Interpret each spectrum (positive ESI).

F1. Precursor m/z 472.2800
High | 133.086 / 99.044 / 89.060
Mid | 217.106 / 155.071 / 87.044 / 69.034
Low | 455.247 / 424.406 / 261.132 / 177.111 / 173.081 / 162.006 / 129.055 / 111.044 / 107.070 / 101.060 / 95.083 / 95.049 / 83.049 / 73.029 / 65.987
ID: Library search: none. Formula: undetermined. Fragments with one fitting formula: 173.081 C8H13O4+, 155.071 C8H11O3+, 133.086 C6H13O3+, 129.055 C6H9O3+, 111.044 C6H7O2+, 107.070 C4H11O3+, 101.060 C5H9O2+, 99.044 C5H7O2+, 95.049 C6H7O+, 89.060 C4H9O2+, 87.044 C4H7O2+, 83.049 C5H7O+, 73.029 C3H5O2+, 69.034 C4H5O+. Often a marker: 133.086 (polyethylene glycol unit), 89.060 (polyethylene glycol unit); isomers are possible. Retention 153 s.

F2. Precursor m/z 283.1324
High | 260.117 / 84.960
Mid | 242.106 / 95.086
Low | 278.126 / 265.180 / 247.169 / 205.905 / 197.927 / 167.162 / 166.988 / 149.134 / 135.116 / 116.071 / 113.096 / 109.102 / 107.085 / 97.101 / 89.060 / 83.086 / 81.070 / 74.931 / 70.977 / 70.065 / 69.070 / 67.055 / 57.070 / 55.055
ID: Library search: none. Formula: undetermined. Fragments with one fitting formula: 135.116 C10H15+, 116.071 C5H10NO2+, 113.096 C7H13O+, 109.102 C8H13+, 107.085 C8H11+, 97.101 C7H13+, 95.086 C7H11+, 89.060 C4H9O2+, 83.086 C6H11+, 81.070 C6H9+, 70.065 C4H8N+, 69.070 C5H9+, 67.055 C5H7+, 57.070 C4H9+, 55.055 C4H7+. Retention 278 s.

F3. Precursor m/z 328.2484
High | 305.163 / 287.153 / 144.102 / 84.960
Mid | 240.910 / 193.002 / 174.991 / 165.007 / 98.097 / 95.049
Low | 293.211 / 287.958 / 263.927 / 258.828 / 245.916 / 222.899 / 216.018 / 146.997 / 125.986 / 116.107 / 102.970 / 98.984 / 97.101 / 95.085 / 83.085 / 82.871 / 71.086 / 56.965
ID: Best ion formula, uncertain: C18H34NO4+. Some main peaks are unassigned, so the spectrum may be mixed. Retention 324 s.

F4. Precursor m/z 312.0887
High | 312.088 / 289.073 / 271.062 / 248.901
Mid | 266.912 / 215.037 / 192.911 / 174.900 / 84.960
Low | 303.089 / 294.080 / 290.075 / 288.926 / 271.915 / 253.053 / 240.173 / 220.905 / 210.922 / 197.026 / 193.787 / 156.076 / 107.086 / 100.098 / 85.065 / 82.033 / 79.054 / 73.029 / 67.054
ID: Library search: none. Formula: undetermined. Fragments with one fitting formula: 85.065 C5H9O+. Retention 249 s.

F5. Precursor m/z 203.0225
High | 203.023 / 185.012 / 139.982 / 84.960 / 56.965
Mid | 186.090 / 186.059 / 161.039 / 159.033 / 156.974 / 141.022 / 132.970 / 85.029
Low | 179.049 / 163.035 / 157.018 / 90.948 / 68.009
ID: Reads as calcium adduct ion (CaC7H10NO2Na+). Retention 45 s.

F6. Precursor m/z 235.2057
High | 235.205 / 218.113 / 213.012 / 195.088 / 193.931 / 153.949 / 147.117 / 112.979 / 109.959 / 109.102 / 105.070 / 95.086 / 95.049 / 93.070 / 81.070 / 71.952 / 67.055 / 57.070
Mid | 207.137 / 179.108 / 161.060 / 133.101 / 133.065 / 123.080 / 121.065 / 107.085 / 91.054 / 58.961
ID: Ion formula C16H27O+; adduct and structure open. Retention 322 s.

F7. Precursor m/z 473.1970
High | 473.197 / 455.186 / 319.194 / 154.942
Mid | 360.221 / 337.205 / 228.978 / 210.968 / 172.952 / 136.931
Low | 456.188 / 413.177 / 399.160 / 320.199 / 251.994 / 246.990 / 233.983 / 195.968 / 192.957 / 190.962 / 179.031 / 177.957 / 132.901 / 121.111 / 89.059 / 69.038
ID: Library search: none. Ranked ion formulas (unconfirmed): C23H35Cl2N2O4+ (83% of fragment height). Losses from the precursor: H2O to 455.186. Retention 361 s.

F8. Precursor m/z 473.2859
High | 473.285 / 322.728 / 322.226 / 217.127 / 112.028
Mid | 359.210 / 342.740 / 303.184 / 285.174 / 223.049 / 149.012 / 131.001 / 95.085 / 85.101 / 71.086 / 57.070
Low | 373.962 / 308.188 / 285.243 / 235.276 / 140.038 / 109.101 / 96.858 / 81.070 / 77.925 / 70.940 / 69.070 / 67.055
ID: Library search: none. Formula: undetermined. Fragments with one fitting formula: 95.085 C7H11+, 85.101 C6H13+, 71.086 C5H11+, 57.070 C4H9+. Retention 420 s.

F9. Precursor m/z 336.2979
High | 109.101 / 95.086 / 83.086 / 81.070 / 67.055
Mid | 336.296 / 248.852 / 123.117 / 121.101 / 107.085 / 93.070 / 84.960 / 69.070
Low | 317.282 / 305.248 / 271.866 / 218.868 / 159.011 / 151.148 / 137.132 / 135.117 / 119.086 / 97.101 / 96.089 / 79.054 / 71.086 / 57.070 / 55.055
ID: Ion formula C22H39O2+; adduct and structure open. What was isolated is the M+1 isotope of that ion. Retention 453 s.

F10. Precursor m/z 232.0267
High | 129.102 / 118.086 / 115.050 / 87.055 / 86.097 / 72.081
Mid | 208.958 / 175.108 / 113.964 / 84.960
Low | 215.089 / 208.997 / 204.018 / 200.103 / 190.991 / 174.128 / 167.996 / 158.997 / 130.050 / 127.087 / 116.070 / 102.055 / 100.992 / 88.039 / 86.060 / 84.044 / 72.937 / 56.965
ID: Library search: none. Formula: undetermined. Fragments with one fitting formula: 130.050 C5H8NO3+, 102.055 C4H8NO2+, 88.039 C3H6NO2+, 86.060 C4H8NO+, 84.044 C4H6NO+. Retention 25 s.

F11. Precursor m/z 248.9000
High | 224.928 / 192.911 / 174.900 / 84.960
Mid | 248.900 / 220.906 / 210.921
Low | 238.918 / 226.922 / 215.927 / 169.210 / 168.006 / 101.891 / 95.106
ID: Likely inorganic or metal-containing ion. Retention 99 s.

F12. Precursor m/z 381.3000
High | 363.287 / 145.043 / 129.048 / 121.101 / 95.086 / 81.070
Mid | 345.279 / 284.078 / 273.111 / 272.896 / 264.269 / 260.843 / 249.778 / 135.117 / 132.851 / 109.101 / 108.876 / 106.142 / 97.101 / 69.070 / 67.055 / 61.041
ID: Best ion formula, uncertain: C23H41O4+. Retention 402 s.

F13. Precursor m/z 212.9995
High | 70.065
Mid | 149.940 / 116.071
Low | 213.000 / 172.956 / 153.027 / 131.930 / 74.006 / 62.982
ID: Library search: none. Formula: undetermined. Retention 21 s.

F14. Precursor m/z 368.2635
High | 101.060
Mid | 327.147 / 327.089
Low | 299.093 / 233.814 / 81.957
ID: C17H38NO7+; most likely C17H34O7 as [M+NH4]+. No structure assigned. Class: Organooxygen compounds. This scan alone may not settle the call. Retention 258 s.
Annotated peaks: 101.060: C5H9O2+
Structure candidates for C17H34O7 [M+NH4]+, most likely first: CC(=O)OCC(C)OCC(C)OCC(C)OCC(C)OCC(C)O (in silico) 6%; CC(=O)OC(C)COC(C)COC(C)COC(C)COC(C)CO (in silico) 4%; something else 90%

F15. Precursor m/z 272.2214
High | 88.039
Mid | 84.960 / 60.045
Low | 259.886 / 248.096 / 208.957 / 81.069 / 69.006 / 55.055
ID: Best ion formula, uncertain: C15H30NO3+. Retention 293 s.
Annotated peaks: 60.045: C2H6NO+; 88.039: C3H6NO2+

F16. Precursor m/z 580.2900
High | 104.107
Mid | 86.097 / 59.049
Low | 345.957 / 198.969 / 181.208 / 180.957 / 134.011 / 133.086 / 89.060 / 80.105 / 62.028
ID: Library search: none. Formula: undetermined. Fragments with one fitting formula: 133.086 C6H13O3+, 104.107 C5H14NO+, 89.060 C4H9O2+, 86.097 C5H12N+, 59.049 C3H7O+. Often a marker: 104.107 (choline); isomers are possible. Retention 370 s.

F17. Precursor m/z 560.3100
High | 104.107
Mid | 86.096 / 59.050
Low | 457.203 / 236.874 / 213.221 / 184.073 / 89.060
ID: Likely the lipid LPC 18:1 (C26H52NO7P, [M+K]+). Retention 386 s.
Annotated peaks: 59.050: C3H7O+; 86.096: C5H12N+; 104.107: C5H14NO+; 213.221: C14H29O+

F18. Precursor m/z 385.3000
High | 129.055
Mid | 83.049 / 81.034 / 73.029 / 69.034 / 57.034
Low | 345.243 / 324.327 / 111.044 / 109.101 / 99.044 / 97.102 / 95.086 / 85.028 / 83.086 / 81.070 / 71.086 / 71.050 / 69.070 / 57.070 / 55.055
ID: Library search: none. Formula: undetermined. Fragments with one fitting formula: 129.055 C6H9O3+, 111.044 C6H7O2+, 95.086 C7H11+, 83.049 C5H7O+, 81.034 C5H5O+, 73.029 C3H5O2+, 71.050 C4H7O+, 69.034 C4H5O+, 57.070 C4H9+, 57.034 C3H5O+. Retention 446 s.

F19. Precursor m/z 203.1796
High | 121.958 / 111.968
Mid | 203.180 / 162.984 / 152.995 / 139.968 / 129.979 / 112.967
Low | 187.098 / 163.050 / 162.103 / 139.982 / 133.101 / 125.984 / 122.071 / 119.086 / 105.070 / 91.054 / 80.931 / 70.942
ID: Best ion formula, uncertain: C15H23+. Possibly formed in the source. Some main peaks are unassigned, so the spectrum may be mixed. Retention 440 s.

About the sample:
Organism or sample type: Mus musculus
Mass spectrometer: Q Exactive
Study design: Mouse serum metabolomics comparing sleep-deprived mice with controls. Serum was collected at necropsy and analysed by untargeted LC-MS/MS in positive mode.
Strain: C57BL/6N
Material: serum
Treatment: control (no sleep deprivation)
Method: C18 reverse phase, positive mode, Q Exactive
Extract: methanol-water (4:1)
Health: healthy
Title: ONR Primary - plasma
Tags: sleep, GNPS, plasma, metabolomics
